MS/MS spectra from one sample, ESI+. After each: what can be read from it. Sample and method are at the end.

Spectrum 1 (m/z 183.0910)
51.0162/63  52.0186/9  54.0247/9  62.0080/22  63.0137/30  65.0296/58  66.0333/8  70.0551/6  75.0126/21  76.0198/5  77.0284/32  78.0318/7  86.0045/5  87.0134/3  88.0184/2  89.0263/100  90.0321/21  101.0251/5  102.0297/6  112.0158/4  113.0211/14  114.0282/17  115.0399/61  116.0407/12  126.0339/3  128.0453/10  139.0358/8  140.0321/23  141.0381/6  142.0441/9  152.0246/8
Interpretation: The ion is C12H11N2+. A better scan would help confirm this. Some main peaks are unassigned, so the spectrum may be mixed. tR 1.2 min.

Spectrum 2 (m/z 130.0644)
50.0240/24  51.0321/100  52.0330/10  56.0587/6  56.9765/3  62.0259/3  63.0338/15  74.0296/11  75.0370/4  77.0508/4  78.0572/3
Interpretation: The ion is C9H8N+. A better scan would help confirm this. Some main peaks are unassigned, so the spectrum may be mixed. tR 1.5 min.

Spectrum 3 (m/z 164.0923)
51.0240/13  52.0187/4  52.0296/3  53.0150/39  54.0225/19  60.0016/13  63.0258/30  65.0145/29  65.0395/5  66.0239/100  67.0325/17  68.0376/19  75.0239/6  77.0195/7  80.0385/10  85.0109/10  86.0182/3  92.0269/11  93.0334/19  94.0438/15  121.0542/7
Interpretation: The ion is C7H10N5+. A better scan would help confirm this. Some main peaks are unassigned, so the spectrum may be mixed. tR 1.4 min.

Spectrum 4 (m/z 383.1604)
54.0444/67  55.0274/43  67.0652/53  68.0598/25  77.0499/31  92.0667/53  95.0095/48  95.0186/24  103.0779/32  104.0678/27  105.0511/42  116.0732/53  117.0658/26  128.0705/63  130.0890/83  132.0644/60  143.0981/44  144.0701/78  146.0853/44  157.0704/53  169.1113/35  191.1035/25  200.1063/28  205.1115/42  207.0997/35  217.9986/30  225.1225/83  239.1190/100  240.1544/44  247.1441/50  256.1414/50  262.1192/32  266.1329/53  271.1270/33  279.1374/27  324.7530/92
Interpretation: By mass alone: 132.0644 C5H10NO3+, 55.0274 C2H3N2+. tR 1.5 min.

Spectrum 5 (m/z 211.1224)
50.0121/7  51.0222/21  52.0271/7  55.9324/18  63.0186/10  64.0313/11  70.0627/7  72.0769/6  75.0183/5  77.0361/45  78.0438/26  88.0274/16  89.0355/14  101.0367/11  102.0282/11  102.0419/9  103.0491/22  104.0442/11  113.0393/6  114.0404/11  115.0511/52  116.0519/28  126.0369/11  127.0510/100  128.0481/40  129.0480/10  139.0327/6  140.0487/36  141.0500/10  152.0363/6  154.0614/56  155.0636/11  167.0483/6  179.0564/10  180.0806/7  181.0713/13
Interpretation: Best ion formula, uncertain: C14H15N2+. A better scan would help confirm this. Some main peaks are unassigned, so the spectrum may be mixed. tR 1.4 min.

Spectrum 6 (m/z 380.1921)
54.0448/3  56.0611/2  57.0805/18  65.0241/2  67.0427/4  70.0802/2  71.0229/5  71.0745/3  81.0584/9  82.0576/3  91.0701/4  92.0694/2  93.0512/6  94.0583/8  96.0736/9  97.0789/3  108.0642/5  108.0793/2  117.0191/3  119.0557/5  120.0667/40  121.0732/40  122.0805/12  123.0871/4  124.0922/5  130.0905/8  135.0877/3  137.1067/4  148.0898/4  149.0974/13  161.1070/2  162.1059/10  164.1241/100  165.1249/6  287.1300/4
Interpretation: By mass alone: 122.0805 C4H12NO3+, 108.0642 C3H10NO3+. tR 1.5 min.

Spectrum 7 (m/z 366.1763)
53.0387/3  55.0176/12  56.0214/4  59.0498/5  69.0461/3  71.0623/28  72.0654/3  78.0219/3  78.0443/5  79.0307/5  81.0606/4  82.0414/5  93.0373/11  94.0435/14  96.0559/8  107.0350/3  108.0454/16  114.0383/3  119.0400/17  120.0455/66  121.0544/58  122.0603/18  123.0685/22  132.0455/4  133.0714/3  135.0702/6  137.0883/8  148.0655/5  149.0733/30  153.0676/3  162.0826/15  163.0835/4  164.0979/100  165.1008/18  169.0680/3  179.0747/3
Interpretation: Best ion formula, uncertain: C16H24N5O5+. A better scan would help confirm this. Some main peaks are unassigned, so the spectrum may be mixed. tR 1.3 min.

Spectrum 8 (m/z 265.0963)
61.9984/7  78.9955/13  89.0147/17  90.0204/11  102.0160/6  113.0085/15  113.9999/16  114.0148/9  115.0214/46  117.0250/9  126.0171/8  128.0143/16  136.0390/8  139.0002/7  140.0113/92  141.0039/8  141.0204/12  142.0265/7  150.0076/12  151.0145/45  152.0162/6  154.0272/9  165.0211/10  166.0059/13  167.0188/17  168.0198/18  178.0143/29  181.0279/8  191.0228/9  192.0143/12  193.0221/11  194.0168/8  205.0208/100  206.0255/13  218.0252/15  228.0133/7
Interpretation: Best ion formula, uncertain: C16H13N2O2+. A better scan would help confirm this. Some main peaks are unassigned, so the spectrum may be mixed. tR 1.3 min.

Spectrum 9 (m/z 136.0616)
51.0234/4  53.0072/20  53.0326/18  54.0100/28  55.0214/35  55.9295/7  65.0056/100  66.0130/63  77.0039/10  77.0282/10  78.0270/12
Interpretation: Best ion formula, uncertain: C5H6N5+. A better scan would help confirm this. Some main peaks are unassigned, so the spectrum may be mixed. tR 1.2 min.

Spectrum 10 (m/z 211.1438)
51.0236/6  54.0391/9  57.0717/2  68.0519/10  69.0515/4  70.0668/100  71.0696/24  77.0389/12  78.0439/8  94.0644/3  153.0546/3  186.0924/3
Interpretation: The ion is C11H19N2O2+. A better scan would help confirm this. Some main peaks are unassigned, so the spectrum may be mixed. tR 1.3 min.

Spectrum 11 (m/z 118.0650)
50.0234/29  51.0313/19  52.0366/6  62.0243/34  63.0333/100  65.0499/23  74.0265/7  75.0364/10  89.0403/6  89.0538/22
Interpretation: Best ion formula, uncertain: C8H8N+. Some main peaks are unassigned, so the spectrum may be mixed. tR 1.5 min.

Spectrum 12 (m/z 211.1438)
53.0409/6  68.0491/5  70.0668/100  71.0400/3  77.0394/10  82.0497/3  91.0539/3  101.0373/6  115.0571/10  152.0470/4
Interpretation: The ion is C11H19N2O2+. A better scan would help confirm this. Some main peaks are unassigned, so the spectrum may be mixed. tR 1.3 min.

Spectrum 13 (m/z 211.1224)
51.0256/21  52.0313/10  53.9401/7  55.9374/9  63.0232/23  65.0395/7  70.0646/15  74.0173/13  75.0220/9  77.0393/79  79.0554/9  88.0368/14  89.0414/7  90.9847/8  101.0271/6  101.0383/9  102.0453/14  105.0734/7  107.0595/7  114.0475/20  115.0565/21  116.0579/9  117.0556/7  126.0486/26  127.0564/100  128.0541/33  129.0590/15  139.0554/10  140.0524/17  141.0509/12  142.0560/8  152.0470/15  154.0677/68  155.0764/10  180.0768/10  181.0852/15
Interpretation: Best ion formula, uncertain: C14H15N2+. A better scan would help confirm this. Some main peaks are unassigned, so the spectrum may be mixed. tR 1.4 min.

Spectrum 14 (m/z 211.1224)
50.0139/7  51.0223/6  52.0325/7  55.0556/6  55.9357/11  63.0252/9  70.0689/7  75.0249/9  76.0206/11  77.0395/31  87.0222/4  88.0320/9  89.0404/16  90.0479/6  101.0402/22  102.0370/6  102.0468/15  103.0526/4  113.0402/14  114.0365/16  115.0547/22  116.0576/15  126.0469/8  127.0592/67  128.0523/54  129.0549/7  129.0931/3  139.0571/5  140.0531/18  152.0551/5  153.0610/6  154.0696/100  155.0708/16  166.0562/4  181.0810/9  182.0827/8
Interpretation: Best ion formula, uncertain: C14H15N2+. A better scan would help confirm this. Some main peaks are unassigned, so the spectrum may be mixed. tR 1.4 min.

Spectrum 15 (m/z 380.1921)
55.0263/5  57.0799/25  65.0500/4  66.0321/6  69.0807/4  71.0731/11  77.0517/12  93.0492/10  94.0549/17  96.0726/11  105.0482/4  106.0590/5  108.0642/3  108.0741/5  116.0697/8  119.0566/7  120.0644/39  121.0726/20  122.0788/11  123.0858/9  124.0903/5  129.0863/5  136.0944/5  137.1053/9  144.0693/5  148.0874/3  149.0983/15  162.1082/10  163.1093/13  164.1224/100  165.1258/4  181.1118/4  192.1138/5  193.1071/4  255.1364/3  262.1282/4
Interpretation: By mass alone: 120.0644 C4H10NO3+, 116.0697 C5H10NO2+. tR 1.5 min.

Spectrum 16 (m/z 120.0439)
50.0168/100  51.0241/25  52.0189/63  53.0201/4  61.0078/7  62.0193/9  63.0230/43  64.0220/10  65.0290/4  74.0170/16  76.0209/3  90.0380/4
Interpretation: C7H6NO+; most likely C7H5NO as [M+H]+. No structure assigned. A better scan would help confirm this. tR 1.2 min.
Peak formulas, by exact mass: 51.0241 C4H3+ (C3H3NO lost); 52.0189 C3H2N+ (C4H4O lost); 63.0230 C5H3+ (C2H3NO lost)
Structure candidates for C7H5NO [M+H]+, most likely first: 0.22 Anthranil, c1ccc2nocc2c1; 0.04 Benzisoxazole, c1ccc2oncc2c1; 0.74 something else

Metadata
Sample origin: Antarctic bacteria
Acquired on: Agilent QTOF
Medium: M2
Project: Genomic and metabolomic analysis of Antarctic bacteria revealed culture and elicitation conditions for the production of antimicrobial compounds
Tags: Metabolome, Antarctic, Bacteria
Repository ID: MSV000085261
